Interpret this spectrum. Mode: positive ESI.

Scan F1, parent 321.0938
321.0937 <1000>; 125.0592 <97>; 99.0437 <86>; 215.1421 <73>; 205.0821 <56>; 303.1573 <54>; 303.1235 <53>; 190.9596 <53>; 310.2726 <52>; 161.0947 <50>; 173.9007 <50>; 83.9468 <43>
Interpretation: Ion formula probably C14H18NaO7+. tR 7.4 min.

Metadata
Source given for the study: environmental samples
Mass spectrometer: Q Exactive
Preparation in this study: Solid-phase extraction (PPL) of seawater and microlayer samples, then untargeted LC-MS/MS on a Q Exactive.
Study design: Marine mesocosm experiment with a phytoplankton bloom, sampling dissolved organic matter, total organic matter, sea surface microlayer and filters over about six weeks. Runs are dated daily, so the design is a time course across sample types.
Sample: material: filter; extract: solid-phase extraction (PPL); setting: seaspray mesocosm
Data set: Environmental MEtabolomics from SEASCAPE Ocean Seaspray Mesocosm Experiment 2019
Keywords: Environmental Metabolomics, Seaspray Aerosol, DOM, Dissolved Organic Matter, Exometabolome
